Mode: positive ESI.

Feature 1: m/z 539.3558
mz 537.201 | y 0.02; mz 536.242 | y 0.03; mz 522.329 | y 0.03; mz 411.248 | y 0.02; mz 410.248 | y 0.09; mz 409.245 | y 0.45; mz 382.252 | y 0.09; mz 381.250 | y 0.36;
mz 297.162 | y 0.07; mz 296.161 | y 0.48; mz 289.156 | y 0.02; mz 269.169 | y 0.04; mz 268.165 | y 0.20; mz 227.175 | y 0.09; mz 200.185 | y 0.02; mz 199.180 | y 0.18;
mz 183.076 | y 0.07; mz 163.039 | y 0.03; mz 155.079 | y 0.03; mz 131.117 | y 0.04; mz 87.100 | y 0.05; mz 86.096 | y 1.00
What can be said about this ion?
Ranked ion formulas (unconfirmed): C25H51N2O10+, score 0.12. By mass alone: 86.096 C5H12N+. Often a marker: 86.096 (leucine or isoleucine immonium); isomers are possible. RT = 4.5 min

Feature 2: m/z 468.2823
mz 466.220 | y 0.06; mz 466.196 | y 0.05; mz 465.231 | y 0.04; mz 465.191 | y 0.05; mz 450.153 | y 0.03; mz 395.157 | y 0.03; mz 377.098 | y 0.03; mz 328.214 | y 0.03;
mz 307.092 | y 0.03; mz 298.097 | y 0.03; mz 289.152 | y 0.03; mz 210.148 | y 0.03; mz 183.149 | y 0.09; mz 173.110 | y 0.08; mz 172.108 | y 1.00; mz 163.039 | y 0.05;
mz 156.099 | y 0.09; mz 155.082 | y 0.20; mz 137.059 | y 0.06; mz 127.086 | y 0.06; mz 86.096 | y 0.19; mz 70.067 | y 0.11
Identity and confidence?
Peaks explained: 183.149 C10H19N2O+, 172.108 C7H14N3O2+, 155.082 C7H11N2O2+, 137.059 C8H9O2+, 127.086 C6H11N2O+, 86.096 C5H12N+. Tentative composition C22H38N5O6+. RT = 4.5 min

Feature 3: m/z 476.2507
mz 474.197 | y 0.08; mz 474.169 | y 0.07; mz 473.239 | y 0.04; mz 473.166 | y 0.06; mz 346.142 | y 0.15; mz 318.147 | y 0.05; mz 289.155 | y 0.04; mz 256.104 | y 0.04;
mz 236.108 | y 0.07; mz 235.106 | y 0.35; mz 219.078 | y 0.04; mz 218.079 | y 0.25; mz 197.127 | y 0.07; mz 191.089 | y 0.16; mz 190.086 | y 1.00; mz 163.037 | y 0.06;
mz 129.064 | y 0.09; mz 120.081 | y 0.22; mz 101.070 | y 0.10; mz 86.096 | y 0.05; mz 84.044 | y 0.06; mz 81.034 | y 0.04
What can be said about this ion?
By mass alone: 120.081 C8H10N+, 101.070 C4H9N2O+, 86.096 C5H12N+, 84.044 C4H6NO+. Often a marker: 120.081 (phenylalanine immonium); isomers are possible. RT = 4.5 min

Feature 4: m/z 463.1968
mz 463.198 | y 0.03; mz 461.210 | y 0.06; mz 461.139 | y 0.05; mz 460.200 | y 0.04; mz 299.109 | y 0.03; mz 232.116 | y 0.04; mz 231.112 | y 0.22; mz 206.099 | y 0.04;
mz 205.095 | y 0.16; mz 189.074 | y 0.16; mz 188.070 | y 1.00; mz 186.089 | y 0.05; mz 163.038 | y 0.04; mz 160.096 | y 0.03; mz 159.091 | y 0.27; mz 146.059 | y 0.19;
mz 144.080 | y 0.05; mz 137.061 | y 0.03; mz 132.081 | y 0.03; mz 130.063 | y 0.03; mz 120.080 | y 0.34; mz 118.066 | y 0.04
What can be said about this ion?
C25H27N4O5+; most likely C25H26N4O5 as [M+H]+. No structure assigned. Class: Carboxylic acids and derivatives. RT = 4.5 min.
Possible structures for C25H26N4O5 [M+H]+ (probability): 0.18 O=C1CCC(C(=O)NC(Cc2ccccc2)C(=O)NC(Cc2c[nH]c3ccccc23)C(=O)O)N1 (in silico); 0.10 O=C(CCC1NC(=O)C(Cc2ccccc2)NC1=O)NC(Cc1c[nH]c2ccccc12)C(=O)O; 0.72 other

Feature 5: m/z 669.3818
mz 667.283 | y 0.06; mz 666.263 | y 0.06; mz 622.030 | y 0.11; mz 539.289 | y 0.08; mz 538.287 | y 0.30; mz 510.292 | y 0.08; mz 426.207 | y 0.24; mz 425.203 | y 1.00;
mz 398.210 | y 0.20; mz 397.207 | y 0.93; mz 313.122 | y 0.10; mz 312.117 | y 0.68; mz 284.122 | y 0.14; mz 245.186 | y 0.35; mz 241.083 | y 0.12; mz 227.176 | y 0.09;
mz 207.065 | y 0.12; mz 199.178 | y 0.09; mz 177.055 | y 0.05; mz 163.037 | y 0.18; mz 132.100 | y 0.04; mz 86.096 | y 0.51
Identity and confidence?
C31H53N6O10+; most likely C31H52N6O10 as [M+H]+. No structure assigned. RT = 4.6 min

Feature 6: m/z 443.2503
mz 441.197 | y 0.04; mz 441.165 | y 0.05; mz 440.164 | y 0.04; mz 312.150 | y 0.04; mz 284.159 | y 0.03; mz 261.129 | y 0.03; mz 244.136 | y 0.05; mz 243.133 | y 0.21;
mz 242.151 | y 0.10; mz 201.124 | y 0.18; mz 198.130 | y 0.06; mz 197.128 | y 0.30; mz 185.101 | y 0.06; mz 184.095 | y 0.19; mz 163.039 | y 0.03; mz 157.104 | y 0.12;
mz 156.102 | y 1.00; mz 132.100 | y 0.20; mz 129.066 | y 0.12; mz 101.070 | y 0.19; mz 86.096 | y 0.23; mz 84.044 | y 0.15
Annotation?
Main product ions: 197.128 C10H17N2O2+, 156.102 C8H14NO2+. Tentative composition C20H35N4O7+. RT = 4.7 min

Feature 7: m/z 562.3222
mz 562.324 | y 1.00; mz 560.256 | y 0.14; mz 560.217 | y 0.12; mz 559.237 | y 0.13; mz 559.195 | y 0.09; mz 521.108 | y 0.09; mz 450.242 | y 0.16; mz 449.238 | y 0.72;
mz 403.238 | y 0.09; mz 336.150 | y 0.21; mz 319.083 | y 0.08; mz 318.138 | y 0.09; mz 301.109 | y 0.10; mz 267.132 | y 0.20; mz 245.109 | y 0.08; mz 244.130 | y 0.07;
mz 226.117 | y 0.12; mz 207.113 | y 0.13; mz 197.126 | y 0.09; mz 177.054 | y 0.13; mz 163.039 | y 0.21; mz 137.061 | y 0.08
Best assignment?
C26H45N5NaO7+; most likely C26H45N5O7 as [M+Na]+. No structure assigned. This ion alone may not settle the call. RT = 4.7 min

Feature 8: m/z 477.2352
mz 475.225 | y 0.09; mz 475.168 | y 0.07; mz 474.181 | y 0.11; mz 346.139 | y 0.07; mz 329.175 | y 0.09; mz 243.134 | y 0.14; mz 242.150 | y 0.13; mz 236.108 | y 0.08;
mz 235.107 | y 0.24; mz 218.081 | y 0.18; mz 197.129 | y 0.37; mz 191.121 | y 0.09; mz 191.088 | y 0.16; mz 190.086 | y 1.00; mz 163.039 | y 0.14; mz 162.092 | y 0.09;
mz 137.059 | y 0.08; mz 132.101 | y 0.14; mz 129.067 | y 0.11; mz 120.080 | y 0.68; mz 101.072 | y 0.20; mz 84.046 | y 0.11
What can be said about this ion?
By mass alone: 120.080 C8H10N+. Often a marker: 120.080 (phenylalanine immonium); isomers are possible. RT = 4.8 min

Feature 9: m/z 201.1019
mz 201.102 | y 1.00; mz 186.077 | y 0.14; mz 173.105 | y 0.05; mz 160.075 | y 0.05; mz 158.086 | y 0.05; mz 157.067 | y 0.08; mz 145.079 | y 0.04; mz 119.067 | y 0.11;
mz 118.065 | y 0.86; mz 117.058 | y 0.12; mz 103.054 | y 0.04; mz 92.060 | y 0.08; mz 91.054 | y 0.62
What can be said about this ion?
Tentative composition C12H13N2O+. The call may need more than this one scan. RT = 4.8 min.
Possible structures for C12H12N2O [M+H]+ (probability): 0.21 4-benzylidene-2-ethyl-1H-imidazol-5-one, CCC1=NC(=Cc2ccccc2)C(=O)N1; 0.08 2-benzylidene-5-methyliminopyrrolidin-3-one, CN=C1CC(=O)C(=Cc2ccccc2)N1; 0.03 5-benzylidene-2,3-dimethylimidazol-4-one, CC1=NC(=Cc2ccccc2)C(=O)N1C; 0.68 other

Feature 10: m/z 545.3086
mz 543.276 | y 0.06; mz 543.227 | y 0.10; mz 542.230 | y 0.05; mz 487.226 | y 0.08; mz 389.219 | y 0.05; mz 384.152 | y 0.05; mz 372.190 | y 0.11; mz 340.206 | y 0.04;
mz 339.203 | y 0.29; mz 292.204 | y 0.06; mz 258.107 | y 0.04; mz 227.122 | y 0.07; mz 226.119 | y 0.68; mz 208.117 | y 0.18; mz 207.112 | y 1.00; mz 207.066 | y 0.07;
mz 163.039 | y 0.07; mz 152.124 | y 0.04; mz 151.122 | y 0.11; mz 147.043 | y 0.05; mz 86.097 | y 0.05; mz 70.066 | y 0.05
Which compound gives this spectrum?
By mass alone: 151.122 C9H15N2+, 86.097 C5H12N+. RT = 4.9 min

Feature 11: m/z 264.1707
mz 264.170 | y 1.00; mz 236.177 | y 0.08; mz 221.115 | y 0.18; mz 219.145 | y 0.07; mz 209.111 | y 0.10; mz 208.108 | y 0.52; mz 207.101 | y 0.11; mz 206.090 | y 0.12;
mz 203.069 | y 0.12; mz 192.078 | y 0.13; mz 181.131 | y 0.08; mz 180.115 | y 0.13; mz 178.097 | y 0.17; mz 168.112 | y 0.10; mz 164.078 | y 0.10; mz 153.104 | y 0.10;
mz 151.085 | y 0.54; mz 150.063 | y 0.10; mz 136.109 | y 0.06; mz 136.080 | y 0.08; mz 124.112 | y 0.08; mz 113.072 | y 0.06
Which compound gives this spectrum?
Fragment formulas: 208.108 C10H14N3O2+, 178.097 C9H12N3O+, 151.085 C8H11N2O+. Tentative composition C14H22N3O2+. RT = 4.9 min

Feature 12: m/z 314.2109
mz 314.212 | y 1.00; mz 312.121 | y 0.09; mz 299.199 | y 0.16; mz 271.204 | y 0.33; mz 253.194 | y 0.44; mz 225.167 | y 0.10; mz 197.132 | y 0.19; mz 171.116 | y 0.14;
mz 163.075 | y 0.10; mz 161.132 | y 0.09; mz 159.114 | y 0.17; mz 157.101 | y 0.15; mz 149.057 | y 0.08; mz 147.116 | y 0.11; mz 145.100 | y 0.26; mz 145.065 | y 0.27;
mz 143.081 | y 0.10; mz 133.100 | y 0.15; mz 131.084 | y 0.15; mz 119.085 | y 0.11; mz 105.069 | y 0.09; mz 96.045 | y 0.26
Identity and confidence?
Tentative composition C20H28NO2+. RT = 4.9 min

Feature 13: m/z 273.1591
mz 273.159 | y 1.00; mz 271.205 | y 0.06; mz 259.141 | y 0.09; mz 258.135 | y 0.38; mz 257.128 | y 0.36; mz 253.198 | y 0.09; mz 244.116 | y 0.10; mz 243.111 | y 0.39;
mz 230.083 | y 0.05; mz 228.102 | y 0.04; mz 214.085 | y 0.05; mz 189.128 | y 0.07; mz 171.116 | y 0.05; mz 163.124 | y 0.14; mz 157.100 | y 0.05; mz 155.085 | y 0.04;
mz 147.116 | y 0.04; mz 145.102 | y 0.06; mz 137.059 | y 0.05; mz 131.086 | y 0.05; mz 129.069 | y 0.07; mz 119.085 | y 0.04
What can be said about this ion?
Fragments: 257.128 C15H17N2O2+, 243.111 C14H15N2O2+, 189.128 C13H17O+. Tentative composition C16H21N2O2+. RT = 5.0 min

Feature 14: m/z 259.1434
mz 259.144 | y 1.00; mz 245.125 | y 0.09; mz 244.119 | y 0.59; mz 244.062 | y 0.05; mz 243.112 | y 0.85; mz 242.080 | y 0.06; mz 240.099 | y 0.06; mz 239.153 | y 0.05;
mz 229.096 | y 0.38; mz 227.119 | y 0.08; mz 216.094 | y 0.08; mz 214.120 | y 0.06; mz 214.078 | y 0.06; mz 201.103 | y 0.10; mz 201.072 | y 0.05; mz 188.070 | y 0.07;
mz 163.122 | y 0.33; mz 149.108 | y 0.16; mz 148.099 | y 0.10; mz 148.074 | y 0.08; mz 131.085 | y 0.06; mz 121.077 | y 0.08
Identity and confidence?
C15H19N2O2+; most likely C15H18N2O2 as [M+H]+. No structure assigned. RT = 5.0 min

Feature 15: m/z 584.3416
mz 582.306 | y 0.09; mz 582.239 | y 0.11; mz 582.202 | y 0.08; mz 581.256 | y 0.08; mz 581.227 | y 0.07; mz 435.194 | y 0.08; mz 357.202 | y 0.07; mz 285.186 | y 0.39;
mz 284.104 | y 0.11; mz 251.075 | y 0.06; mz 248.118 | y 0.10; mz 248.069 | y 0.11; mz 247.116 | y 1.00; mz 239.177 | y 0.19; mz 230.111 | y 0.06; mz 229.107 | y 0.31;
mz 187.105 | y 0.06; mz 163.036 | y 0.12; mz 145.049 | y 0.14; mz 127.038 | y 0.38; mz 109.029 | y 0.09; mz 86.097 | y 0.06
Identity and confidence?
C30H50NO10+; most likely C30H46O10 as [M+NH4]+. No structure assigned. RT = 5.1 min.
Possible structures for C30H46O10 [M+NH4]+ (probability): 0.30 C=C1C2CCC3C4(C)CC(OC5OC(COC(=O)CC(C)C)C(O)C(O)C5O)CC(C(=O)O)C4CCC3(C2)C1O; 0.22 C=C1C2CCC3C4(C)CC(OC5OC(CO)C(O)C(O)C5OC(=O)CC(C)C)CC(C(=O)O)C4CCC3(C2)C1O; 0.48 other

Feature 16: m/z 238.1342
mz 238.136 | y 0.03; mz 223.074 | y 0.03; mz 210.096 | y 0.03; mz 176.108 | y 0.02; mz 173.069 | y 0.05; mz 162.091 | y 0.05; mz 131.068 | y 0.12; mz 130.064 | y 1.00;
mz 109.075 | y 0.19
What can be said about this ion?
Ranked ion formulas (unconfirmed): C15H16N3+, score 0.26. By mass alone: 130.064 C9H8N+. Often a marker: 130.064 (indole methylene); isomers are possible. RT = 5.2 min

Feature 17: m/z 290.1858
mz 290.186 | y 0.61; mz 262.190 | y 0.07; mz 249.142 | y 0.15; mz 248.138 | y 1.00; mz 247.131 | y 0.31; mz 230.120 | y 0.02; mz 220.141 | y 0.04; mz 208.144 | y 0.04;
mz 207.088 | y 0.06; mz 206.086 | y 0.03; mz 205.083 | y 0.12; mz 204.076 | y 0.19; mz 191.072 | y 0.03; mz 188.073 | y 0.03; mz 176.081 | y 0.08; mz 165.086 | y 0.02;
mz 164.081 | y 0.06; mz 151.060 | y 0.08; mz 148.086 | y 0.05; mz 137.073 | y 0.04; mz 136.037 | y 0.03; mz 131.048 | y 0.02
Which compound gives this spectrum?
C16H24N3O2+; most likely C16H23N3O2 as [M+H]+. No structure assigned. RT = 5.2 min

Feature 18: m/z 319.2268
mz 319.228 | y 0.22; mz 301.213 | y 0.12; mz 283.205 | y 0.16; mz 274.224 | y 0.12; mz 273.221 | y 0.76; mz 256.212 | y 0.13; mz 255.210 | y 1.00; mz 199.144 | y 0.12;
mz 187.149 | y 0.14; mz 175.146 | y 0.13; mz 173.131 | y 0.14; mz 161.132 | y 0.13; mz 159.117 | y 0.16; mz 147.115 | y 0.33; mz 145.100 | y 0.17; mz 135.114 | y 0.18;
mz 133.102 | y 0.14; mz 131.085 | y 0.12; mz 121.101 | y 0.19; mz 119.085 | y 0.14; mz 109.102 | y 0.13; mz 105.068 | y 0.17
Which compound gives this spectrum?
C20H31O3+; most likely C20H30O3 as [M+H]+. No structure assigned. RT = 5.3 min.
Possible structures for C20H30O3 [M+H]+ (probability): 0.12 Isosteviol, CC12CCC3C(CCC4C(C)(C(=O)O)CCCC34C)(CC1=O)C2; 0.04 Steviol, C=C1CC23CCC4C(C)(C(=O)O)CCCC4(C)C2CCC1(O)C3; 0.84 other

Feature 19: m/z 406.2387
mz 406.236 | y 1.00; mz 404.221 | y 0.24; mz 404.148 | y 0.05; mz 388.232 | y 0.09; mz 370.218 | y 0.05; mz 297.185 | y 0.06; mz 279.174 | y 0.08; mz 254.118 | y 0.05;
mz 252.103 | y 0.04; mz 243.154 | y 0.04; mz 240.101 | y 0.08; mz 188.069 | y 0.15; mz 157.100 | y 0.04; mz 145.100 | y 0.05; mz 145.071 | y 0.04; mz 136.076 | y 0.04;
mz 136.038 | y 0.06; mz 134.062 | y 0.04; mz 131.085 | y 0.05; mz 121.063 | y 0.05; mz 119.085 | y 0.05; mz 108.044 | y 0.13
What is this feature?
Ranked ion formulas (unconfirmed): C26H32NO3+, score 0.69. Assuming C26H32NO3+: fragment formulas: 188.069 C11H10NO2+, 108.044 C6H6NO+. Neutral losses: 2 H2O to 370.218. RT = 5.4 min

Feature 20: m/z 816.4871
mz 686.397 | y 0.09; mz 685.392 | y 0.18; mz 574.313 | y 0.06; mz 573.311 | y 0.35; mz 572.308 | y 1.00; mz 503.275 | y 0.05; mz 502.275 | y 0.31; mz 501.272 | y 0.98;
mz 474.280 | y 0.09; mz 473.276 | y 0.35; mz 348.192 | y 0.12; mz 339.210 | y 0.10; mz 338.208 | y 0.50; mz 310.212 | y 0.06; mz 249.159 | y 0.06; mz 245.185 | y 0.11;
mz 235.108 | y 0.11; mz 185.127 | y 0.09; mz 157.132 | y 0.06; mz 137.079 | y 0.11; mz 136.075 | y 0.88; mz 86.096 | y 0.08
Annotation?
Peaks explained: 572.308 C29H42N5O7+, 501.272 C26H37N4O6+. C41H66N7O10+; most likely C41H65N7O10 as [M+H]+. No structure assigned. RT = 5.5 min

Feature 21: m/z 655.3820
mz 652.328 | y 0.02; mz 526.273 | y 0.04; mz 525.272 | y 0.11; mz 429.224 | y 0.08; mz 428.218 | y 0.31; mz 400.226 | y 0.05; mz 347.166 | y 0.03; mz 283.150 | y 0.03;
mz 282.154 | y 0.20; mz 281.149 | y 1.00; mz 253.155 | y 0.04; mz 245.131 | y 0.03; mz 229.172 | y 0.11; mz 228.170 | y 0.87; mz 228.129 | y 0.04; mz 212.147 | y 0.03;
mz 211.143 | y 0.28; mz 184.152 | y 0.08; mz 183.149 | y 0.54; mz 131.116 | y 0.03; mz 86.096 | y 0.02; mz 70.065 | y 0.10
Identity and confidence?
C34H51N6O7+; most likely C34H50N6O7 as [M+H]+. No structure assigned. RT = 5.5 min

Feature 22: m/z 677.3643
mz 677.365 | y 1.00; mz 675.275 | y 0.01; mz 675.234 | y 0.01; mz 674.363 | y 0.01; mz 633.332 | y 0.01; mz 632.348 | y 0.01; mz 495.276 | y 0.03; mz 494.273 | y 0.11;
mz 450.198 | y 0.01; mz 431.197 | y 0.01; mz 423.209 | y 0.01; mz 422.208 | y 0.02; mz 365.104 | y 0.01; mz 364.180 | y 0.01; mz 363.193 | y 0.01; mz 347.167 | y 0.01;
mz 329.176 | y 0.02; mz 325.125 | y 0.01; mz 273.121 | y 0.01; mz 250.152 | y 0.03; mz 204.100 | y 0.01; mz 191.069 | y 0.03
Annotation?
Tentative composition C34H50N6NaO7+. RT = 5.5 min

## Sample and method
Source given for the study: food fermentation metagenome
Instrument: maXis
Preparation in this study: Standard ethanol extraction; C18 reversed-phase UHPLC, Bruker maXis Impact, positive polarity data-dependent LC-MS/MS.
Run details: method: maXis Impact, C18 RP-UHPLC, positive mode LC-MS/MS; extract: ethanol
Project: GFOP - Food - Plate4 fermented
